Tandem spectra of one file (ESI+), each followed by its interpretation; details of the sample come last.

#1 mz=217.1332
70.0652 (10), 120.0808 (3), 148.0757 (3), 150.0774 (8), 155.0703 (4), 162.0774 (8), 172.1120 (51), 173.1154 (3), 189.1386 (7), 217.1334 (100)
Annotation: Ion C13H17N2O+, likely [M+H]+ of C13H16N2O; structure open. Retention time: 355 s.
Chance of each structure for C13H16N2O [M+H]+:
O=C1NC2CCCN2C1Cc1ccccc1 (in silico) (8%)
O=C1NC(c2ccccc2)CN2CCCC12 (in silico) (4%)
none of these (88%)
Peaks:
70.0652 = C4H8N+ (C9H9NO lost)
120.0808 = C8H10N+ (C5H7NO lost)
148.0757 = C9H10NO+ (C4H7N lost)
172.1120 = C12H14N+ (CH3NO lost)
189.1386 = C12H17N2+ (CO lost)
217.1334 = precursor

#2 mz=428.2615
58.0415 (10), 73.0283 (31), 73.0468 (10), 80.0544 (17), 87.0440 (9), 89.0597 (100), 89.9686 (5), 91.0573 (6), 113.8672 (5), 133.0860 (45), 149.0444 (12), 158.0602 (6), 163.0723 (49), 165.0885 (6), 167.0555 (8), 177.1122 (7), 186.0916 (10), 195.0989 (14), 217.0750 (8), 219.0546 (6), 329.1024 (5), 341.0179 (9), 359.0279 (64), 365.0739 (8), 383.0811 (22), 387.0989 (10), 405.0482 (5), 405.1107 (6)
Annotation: Low-mass fragments fit 133.0860 C6H13O3+, 89.0597 C4H9O2+, 87.0440 C4H7O2+, 73.0283 C3H5O2+. Commonly read as 133.0860 (polyethylene glycol unit), 89.0597 (polyethylene glycol unit), though other structures fit. Retention time: 375 s.

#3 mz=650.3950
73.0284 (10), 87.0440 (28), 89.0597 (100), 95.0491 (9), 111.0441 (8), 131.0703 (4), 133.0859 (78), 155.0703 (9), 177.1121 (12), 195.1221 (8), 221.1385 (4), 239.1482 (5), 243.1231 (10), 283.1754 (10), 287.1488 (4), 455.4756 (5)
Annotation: Ion C28H60NO15+, likely [M+NH4]+ of C28H56O15; structure open. Retention time: 376 s.
Chance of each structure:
COC(=O)CCOCCOCCOCCOCCOCCOCCOCCOCCOCCOCCOCCOCCO as [M+NH4]+ (24%)
CC(=O)OCCOCCOCCOCCOCCOCCOCCOCCOCCOCCOCCOCCOCCO as [M+NH4]+ (9%)
NOCCOCCOCCOCCOCCOCCOCCOCCOCCOCCOCCOCCOCCOCCO as [M+H]+ (7%)
O=CCOCCOCCOCCOCCOCCOCCOCCOCCOCCOCCOCCOCCOCCO as [M+NH4]+ (in silico) (3%)
none of these (57%)
Peaks:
73.0284 = C3H5O2+
87.0440 = C4H7O2+
89.0597 = C4H9O2+
95.0491 = C6H7O+
111.0441 = C6H7O2+
131.0703 = C6H11O3+
133.0859 = C6H13O3+
155.0703 = C8H11O3+
177.1121 = C8H17O4+
195.1221 = C8H19O5+
221.1385 = C10H21O5+
239.1482 = C10H23O6+
243.1231 = C12H19O5+
283.1754 = C12H27O7+
287.1488 = C14H23O6+

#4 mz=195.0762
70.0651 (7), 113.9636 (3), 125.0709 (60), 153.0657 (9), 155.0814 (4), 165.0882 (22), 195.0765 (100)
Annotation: [M+H-H2O]+ of C9H12N2O4; a weak lead is O=C(O)CC1NC(=O)C2CCCN2C1=O or something close to it. Retention time: 384 s.
Chance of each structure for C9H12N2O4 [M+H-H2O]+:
O=C(O)CC1NC(=O)C2CCCN2C1=O (57%)
none of these (43%)
Peaks:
70.0651 = C4H8N+ (C5H3NO3 lost)
125.0709 = C6H9N2O+ (C3H2O2 lost)
153.0657 = C7H9N2O2+ (C2H2O lost)
195.0765 = precursor

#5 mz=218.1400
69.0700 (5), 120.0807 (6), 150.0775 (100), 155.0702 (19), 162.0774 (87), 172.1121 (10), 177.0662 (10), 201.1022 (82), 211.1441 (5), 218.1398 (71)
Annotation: Tentative composition C11H16N5+. This spectrum alone may not be enough to confirm it. Retention time: 376 s.
Chance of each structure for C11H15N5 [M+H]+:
9-methyl-N-(3-methylbut-2-enyl)purin-6-amine, CC(C)=CCNc1ncnc2c1ncn2C (27%)
CC(C)=CCNc1ncnc2c1cnn2C (13%)
N-methyl-N-(3-methylbut-2-enyl)-7H-purin-6-amine, CC(C)=CCN(C)c1ncnc2nc[nH]c12 (3%)
none of these (57%)
Peaks:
69.0700 = C5H9+ (C6H7N5 lost)
120.0807 = C8H10N+ (C3H6N4 lost)
150.0775 = C6H8N5+ (C5H8 lost)
162.0774 = C7H8N5+ (C4H8 lost)
218.1398 = precursor

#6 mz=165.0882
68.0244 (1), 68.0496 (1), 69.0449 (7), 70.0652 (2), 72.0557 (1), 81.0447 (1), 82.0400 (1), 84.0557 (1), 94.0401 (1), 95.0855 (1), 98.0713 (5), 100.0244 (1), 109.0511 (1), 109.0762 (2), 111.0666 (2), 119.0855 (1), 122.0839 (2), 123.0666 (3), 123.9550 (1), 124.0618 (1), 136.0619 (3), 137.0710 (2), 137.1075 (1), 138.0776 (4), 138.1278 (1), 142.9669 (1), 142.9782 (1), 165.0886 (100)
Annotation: Ion C6H9N6+, likely [M+H]+ of C6H8N6; structure open. Retention time: 360 s.
Peaks:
69.0449 = C3H5N2+ (C3H4N4 lost)
81.0447 = C4H5N2+ (C2H4N4 lost)
82.0400 = C3H4N3+ (C3H5N3 lost)
84.0557 = C3H6N3+ (C3H3N3 lost)
94.0401 = C4H4N3+ (C2H5N3 lost)
98.0713 = C4H8N3+ (C2HN3 lost)
109.0511 = C4H5N4+ (C2H4N2 lost)
111.0666 = C4H7N4+ (C2H2N2 lost)
123.0666 = C5H7N4+ (CH2N2 lost)
136.0619 = C5H6N5+ (CH3N lost)
138.0776 = C5H8N5+ (HCN lost)
165.0886 = precursor

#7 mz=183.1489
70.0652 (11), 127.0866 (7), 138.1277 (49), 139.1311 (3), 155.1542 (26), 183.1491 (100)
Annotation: Ion C10H19N2O+, likely [M+H]+ of C10H18N2O; structure open. Retention time: 371 s.
Peaks:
70.0652 = C4H8N+ (C6H11NO lost)
127.0866 = C6H11N2O+ (C4H8 lost)
138.1277 = C9H16N+ (CH3NO lost)
155.1542 = C9H19N2+ (CO lost)
183.1491 = precursor

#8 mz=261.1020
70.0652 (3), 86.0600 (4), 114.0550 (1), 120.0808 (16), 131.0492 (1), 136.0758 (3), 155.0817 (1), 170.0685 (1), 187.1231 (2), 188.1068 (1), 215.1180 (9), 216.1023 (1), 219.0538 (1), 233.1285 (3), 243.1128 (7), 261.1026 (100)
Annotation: Low-mass fragments fit 136.0758 C8H10NO+, 120.0808 C8H10N+, 114.0550 C5H8NO2+, 86.0600 C4H8NO+, 70.0652 C4H8N+. Commonly read as 136.0758 (tyrosine immonium), 120.0808 (phenylalanine immonium), 70.0652 (proline immonium), though other structures fit. Retention time: 363 s.

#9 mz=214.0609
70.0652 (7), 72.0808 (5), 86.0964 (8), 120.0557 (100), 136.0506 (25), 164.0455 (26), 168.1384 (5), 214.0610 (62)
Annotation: Ranked ion formulas (unconfirmed): C11H8N3O2+ (score 0.86, explains 52%). If right, neutral C11H7N3O2, [M+H]+. Low-mass fragments fit 70.0652 C4H8N+. Retention time: 377 s.

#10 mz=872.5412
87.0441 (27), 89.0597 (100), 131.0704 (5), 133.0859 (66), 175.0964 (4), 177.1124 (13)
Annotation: Likely OCCOCCOCCOCCOCCOCCOCCOCCOCCOCCOCCOCCOCCOCCOCCOCCOCCOCCOCCO (C38H78O20, [M+NH4]+). Likely class: Organooxygen compounds. Retention time: 364 s.
Chance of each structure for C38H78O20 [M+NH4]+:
OCCOCCOCCOCCOCCOCCOCCOCCOCCOCCOCCOCCOCCOCCOCCOCCOCCOCCOCCO (73%)
none of these (27%)
Peaks:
87.0441 = C4H7O2+
89.0597 = C4H9O2+
131.0704 = C6H11O3+
133.0859 = C6H13O3+
175.0964 = C8H15O4+
177.1124 = C8H17O4+

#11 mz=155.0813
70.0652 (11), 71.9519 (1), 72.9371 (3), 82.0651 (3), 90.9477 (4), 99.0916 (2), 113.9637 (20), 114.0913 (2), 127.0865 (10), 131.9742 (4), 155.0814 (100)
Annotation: Ion formula C7H11N2O2+; adduct and structure open. Retention time: 378 s.

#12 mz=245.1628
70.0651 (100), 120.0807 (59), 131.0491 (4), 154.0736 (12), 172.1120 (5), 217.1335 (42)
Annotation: Low-mass fragments fit 120.0807 C8H10N+, 70.0651 C4H8N+. Commonly read as 120.0807 (phenylalanine immonium), 70.0651 (proline immonium), though other structures fit. Retention time: 358 s.

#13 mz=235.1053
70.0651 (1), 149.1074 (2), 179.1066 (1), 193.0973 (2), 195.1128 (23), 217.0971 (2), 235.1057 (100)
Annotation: Ranked ion formulas (unconfirmed): C10H16N2NaO3+ (score 0.13, explains 61%). Low-mass fragments fit 149.1074 C9H13N2+. Retention time: 359 s.

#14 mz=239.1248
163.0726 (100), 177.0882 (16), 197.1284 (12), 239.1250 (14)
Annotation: No confident match or formula. Retention time: 373 s.

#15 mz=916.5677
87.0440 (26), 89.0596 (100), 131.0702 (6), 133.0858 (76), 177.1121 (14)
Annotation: Likely OCCOCCOCCOCCOCCOCCOCCOCCOCCOCCOCCOCCOCCOCCOCCOCCOCCOCCOCCOCCO (C40H82O21, [M+NH4]+). Likely class: Organooxygen compounds. Retention time: 379 s.
Chance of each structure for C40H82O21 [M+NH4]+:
OCCOCCOCCOCCOCCOCCOCCOCCOCCOCCOCCOCCOCCOCCOCCOCCOCCOCCOCCOCCO (77%)
none of these (23%)
Peaks:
87.0440 = C4H7O2+
89.0596 = C4H9O2+
131.0702 = C6H11O3+
133.0858 = C6H13O3+
177.1121 = C8H17O4+

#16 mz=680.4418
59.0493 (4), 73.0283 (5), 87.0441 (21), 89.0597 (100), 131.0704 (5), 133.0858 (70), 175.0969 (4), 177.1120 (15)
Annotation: Ion C30H66NO15+, likely [M+NH4]+ of C30H62O15; structure open. Likely class: Organooxygen compounds. Retention time: 385 s.
Chance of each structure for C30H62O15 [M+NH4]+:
CCOCCOCCOCCOCCOCCOCCOCCOCCOCCOCCOCCOCCOCCOCCO (43%)
OCCOCCOCCOCCOCCOCCOCCCCOCCOCCOCCOCCOCCOCCOCCO (17%)
none of these (40%)
Peaks:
59.0493 = C3H7O+
73.0283 = C3H5O2+
87.0441 = C4H7O2+
89.0597 = C4H9O2+
131.0704 = C6H11O3+
133.0858 = C6H13O3+
175.0969 = C8H15O4+
177.1120 = C8H17O4+

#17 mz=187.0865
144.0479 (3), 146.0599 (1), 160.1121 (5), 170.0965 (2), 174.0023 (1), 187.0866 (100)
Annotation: Tentative composition C11H11N2O+. Retention time: 361 s.

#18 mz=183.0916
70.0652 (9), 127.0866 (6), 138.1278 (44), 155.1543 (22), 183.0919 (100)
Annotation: Not annotated. Retention time: 364 s.

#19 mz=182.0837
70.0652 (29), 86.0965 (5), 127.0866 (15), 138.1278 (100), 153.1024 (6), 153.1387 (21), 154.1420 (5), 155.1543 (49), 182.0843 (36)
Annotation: No annotation. Retention time: 360 s.

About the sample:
Sample origin: Micromonospora chokoriensis
Instrument: Q Exactive
Study design: Micromonospora chokoriensis strains were grown on A1 agar and extracted to look for desferrioxamine and ferrioxamine siderophores.
Preparation in this study: Bligh and Dyer liquid-liquid extraction of agar-grown cultures; dried lower layer reconstituted in methanol; LC-MS/MS on Q Exactive.
Sample: extract: Bligh and Dyer extraction, lower layer, methanol reconstituted; medium: A1 agar; method: Q Exactive
Title: Micromonospora DesFerrioxamines
MassIVE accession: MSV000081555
